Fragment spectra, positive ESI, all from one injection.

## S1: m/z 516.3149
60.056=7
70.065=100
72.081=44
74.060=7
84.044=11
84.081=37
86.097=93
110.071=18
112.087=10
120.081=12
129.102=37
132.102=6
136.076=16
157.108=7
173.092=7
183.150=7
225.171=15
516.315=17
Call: Small ions: 173.092 C7H13N2O3+, 157.108 C6H13N4O+, 136.076 C8H10NO+, 132.102 C6H14NO2+, 129.102 C6H13N2O+, 120.081 C8H10N+, 112.087 C5H10N3+, 110.071 C5H8N3+, 86.097 C5H12N+, 84.081 C5H10N+, 84.044 C4H6NO+, 74.060 C3H8NO+, 72.081 C4H10N+, 70.065 C4H8N+. RT = 144 s

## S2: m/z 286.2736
60.045=14 (C2H6NO+)
69.070=6 (C5H9+)
70.065=8 (C4H8N+)
80.948=9
81.070=6 (C6H9+)
82.945=17
83.086=7 (C6H11+)
88.076=12 (C4H10NO+)
95.086=6 (C7H11+)
106.086=40 (C4H12NO2+)
138.852=5
148.046=6
227.200=6 (C14H27O2+ (loss of C3H9N))
240.269=12 (C16H34N+ (loss of CH2O2))
256.263=35 (C16H34NO+ (loss of CH2O))
268.263=29 (C17H34NO+ (loss of H2O))
269.267=6
286.274=100 (C17H36NO2+ precursor)
Call: The ion is C17H36NO2+. This scan alone may not settle the call. RT = 286 s

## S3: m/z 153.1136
70.065=31 (C4H8N+ (loss of C3H5N3))
85.076=19 (C4H9N2+ (loss of C3H4N2))
88.004=28
89.002=54
95.060=25 (C5H7N2+ (loss of C2H6N2))
97.010=17
98.007=30
100.014=30
110.072=32 (C5H8N3+ (loss of C2H5N))
111.079=24
111.092=45 (C6H11N2+ (loss of CH2N2))
112.018=22
112.087=100 (C5H10N3+ (loss of C2H3N))
113.964=20
115.964=19
117.960=18
136.087=33 (C7H10N3+ (loss of NH3))
153.114=89 (C7H13N4+ precursor)
Call: The ion is C7H13N4+. This scan alone may not settle the call. RT = 412 s

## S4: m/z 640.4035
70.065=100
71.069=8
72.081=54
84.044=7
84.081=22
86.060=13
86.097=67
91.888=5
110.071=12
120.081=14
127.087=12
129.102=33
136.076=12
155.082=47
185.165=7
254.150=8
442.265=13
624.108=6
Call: Small ions: 155.082 C7H11N2O2+, 136.076 C8H10NO+, 129.102 C6H13N2O+, 127.087 C6H11N2O+, 120.081 C8H10N+, 110.071 C5H8N3+, 86.097 C5H12N+, 86.060 C4H8NO+, 84.081 C5H10N+, 84.044 C4H6NO+, 72.081 C4H10N+, 70.065 C4H8N+. Candidate ion formulas, none certain: C30H54N7O8+ (score 0.15, explains 91%). RT = 168 s

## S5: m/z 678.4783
57.070=15 (C4H9+)
71.086=24 (C5H11+)
85.101=17 (C6H13+)
87.044=28 (C4H7O2+)
89.060=100 (C4H9O2+)
91.890=11
121.065=15 (C8H9O+)
131.071=11 (C6H11O3+)
133.086=51 (C6H13O3+)
177.112=8 (C8H17O4+)
241.974=6
247.205=16 (C17H27O+)
285.857=6
291.232=15 (C19H31O2+)
383.918=6
527.220=6
542.063=6
605.100=6
Call: [M+NH4]+ of C35H64O11; a weak lead is CC(C)CCCCCCc1ccc(OCCOCCOCCOCCOCCOCCOCCOCCOCCOCCO)cc1 or something close to it. Class: Phenol ethers. RT = 344 s.
Chance of each structure for C35H64O11 [M+NH4]+: 29% CCCCCCCCCc1ccc(OCCOCCOCCOCCOCCOCCOCCOCCOCCOCCO)cc1; 14% CCCCCCC(C)(C)c1ccc(OCCOCCOCCOCCOCCOCCOCCOCCOCCOCCO)cc1; 6% CC(C)C(C)CC(C)(C)c1ccc(OCCOCCOCCOCCOCCOCCOCCOCCOCCOCCO)cc1; 3% CC(C)CCCCCCc1ccc(OCCOCCOCCOCCOCCOCCOCCOCCOCCOCCO)cc1; 48% other

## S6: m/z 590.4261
50.995=4
54.998=4
57.070=19 (C4H9+)
66.017=5
71.086=30 (C5H11+)
85.101=21 (C6H13+)
87.044=9 (C4H7O2+)
89.060=100
121.065=21 (C8H9O+)
133.086=54
147.081=9 (C10H11O+)
165.091=12 (C10H13O2+)
177.113=7
226.950=6
247.206=14 (C17H27O+)
291.232=21 (C19H31O2+)
491.809=6
536.707=6
Call: [M+NH4]+ of C31H56O9; a weak lead is CCCCCCCCCc1ccc(OCCOCCOCCOCCOCCOCCOCCOCCO)cc1 or something close to it. Class: Phenol ethers. RT = 347 s.
Chance of each structure for C31H56O9 [M+NH4]+: 42% CCCCCCCCCc1ccc(OCCOCCOCCOCCOCCOCCOCCOCCO)cc1; 7% CCCCCCC(C)(C)c1ccc(OCCOCCOCCOCCOCCOCCOCCOCCO)cc1; 3% CCC(C)CCC(CC)c1ccc(OCCOCCOCCOCCOCCOCCOCCOCCO)cc1; 48% other

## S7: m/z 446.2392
70.065=31 (C4H8N+)
72.081=10 (C4H10N+)
84.081=6 (C5H10N+)
86.096=100 (C5H12N+)
87.100=5
104.053=7
120.081=13 (C8H10N+)
129.102=8 (C6H13N2O+)
130.065=5 (C9H8N+)
132.102=5 (C6H14NO2+)
157.134=6 (C8H17N2O+)
159.092=27 (C10H11N2+)
170.060=10 (C11H8NO+)
173.129=19 (C8H17N2O2+)
199.181=5 (C11H23N2O+)
201.123=9 (C9H17N2O3+)
245.186=6 (C12H25N2O3+)
263.140=7 (C14H19N2O3+)
Call: Ion formula probably C22H32N5O5+. RT = 176 s

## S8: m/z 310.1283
70.065=83 (C4H8N+)
72.081=35 (C4H10N+)
84.045=25 (C4H6NO+)
84.081=67 (C5H10N+)
85.029=19 (C4H5O2+)
86.097=51 (C5H12N+)
101.071=14
110.071=25
120.081=95 (C8H10N+)
129.102=44
132.081=15 (C9H10N+)
136.076=100 (C8H10NO+)
165.055=35 (C9H9O3+)
166.086=15 (C9H12NO2+)
182.082=65 (C9H12NO3+)
193.098=15
239.103=17
292.117=19 (C15H18NO5+ (loss of H2O))
Call: Ion formula probably C15H20NO6+. RT = 30 s

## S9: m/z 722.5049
57.070=14 (C4H9+)
71.086=35 (C5H11+)
85.101=23 (C6H13+)
87.044=21 (C4H7O2+)
89.060=100 (C4H9O2+)
91.888=23
113.002=8
133.086=58 (C6H13O3+)
147.923=7
247.205=13 (C17H27O+)
291.232=12 (C19H31O2+)
304.368=8
347.788=10
360.347=8 (C21H46NO3+)
527.833=9
539.582=8
660.879=10
711.773=9
Call: [M+NH4]+ of C37H68O12; a weak lead is CCCCCCCCCc1ccc(OCCOCCOCCOCCOCCOCCOCCOCCOCCOCCOCCO)cc1 or something close to it. Class: Phenol ethers. RT = 343 s.
Chance of each structure for C37H68O12 [M+NH4]+: 37% CCCCCCCCCc1ccc(OCCOCCOCCOCCOCCOCCOCCOCCOCCOCCOCCO)cc1; 11% CCCCCCC(C)(C)c1ccc(OCCOCCOCCOCCOCCOCCOCCOCCOCCOCCOCCO)cc1; 6% CCC(C)CCC(CC)c1ccc(OCCOCCOCCOCCOCCOCCOCCOCCOCCOCCOCCO)cc1; 46% other

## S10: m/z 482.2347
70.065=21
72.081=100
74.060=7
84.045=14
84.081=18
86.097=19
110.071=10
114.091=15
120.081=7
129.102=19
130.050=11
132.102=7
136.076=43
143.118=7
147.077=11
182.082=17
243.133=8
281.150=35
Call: Small ions: 147.077 C5H11N2O3+, 143.118 C7H15N2O+, 136.076 C8H10NO+, 132.102 C6H14NO2+, 130.050 C5H8NO3+, 129.102 C6H13N2O+, 120.081 C8H10N+, 114.091 C6H12NO+, 110.071 C5H8N3+, 86.097 C5H12N+, 84.081 C5H10N+, 84.045 C4H6NO+, 74.060 C3H8NO+, 72.081 C4H10N+, 70.065 C4H8N+. RT = 36 s

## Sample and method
Organism: Prevotella disiens
Acquired on: Q Exactive
Preparation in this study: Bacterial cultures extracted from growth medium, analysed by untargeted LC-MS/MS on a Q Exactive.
Treatment: no bile acids (control)
Material: bacterial culture
Strain: G000613345 | Prevotella disiens A022
Time: 0 h
Title: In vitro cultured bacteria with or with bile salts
Tags: Bile acids, Mono-culture
